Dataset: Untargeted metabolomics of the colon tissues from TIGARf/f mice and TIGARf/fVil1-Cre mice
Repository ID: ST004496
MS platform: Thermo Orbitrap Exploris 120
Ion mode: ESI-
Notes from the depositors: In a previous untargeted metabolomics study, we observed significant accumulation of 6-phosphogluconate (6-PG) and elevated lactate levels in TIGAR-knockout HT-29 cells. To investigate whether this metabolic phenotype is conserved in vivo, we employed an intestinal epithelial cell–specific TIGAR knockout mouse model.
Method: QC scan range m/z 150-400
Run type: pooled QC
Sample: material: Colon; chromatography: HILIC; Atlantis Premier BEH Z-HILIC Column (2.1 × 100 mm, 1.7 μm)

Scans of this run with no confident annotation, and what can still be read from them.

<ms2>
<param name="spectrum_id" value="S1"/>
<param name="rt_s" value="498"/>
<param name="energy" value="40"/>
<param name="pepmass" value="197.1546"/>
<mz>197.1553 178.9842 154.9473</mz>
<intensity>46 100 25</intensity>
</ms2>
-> Best ion formula, uncertain: C12H21O2-. The spectrum may be mixed.

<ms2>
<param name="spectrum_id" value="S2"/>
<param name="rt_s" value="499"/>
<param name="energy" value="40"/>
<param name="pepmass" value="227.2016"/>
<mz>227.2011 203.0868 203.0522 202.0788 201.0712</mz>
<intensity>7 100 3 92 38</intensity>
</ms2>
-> Composition C14H27O2-; not identified further. Some main peaks are unassigned, so the spectrum may be mixed.

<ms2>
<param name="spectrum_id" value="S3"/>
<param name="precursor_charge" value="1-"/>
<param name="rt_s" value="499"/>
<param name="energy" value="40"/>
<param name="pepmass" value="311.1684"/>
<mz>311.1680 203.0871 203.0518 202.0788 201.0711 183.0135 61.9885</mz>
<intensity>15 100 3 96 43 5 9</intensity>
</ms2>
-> Best ion formula, uncertain: C17H27O3S-. Some main peaks are unassigned, so the spectrum may be mixed. The spectrum may be mixed.

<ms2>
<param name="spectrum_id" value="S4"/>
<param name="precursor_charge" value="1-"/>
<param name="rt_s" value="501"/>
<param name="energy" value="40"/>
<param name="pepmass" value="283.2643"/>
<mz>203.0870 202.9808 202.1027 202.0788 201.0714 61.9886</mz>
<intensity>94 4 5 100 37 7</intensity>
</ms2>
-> Composition C18H35O2-; not identified further. Some main peaks are unassigned, so the spectrum may be mixed.

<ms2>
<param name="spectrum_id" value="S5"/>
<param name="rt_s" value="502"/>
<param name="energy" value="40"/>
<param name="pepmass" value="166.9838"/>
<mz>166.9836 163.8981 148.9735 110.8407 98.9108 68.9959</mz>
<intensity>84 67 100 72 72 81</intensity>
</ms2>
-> Likely inorganic or metal-containing ion. Confidence 0.65. The spectrum may be mixed.

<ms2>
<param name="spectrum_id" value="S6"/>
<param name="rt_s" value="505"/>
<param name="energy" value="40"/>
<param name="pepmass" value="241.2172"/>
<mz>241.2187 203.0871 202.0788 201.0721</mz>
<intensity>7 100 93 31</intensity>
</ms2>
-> Composition C15H29O2-; not identified further. Some main peaks are unassigned, so the spectrum may be mixed. The spectrum may be mixed.

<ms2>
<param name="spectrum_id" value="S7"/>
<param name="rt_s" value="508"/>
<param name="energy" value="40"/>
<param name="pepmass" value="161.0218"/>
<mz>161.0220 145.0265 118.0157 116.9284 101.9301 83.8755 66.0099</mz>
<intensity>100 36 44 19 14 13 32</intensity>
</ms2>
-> Best ion formula, uncertain: C5HN6O-. The spectrum may be mixed.

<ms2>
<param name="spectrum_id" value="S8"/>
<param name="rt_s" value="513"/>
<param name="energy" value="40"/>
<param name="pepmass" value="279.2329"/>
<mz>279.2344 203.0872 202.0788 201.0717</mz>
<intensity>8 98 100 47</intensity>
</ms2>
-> Best ion formula, uncertain: C18H31O2-. Some main peaks are unassigned, so the spectrum may be mixed.
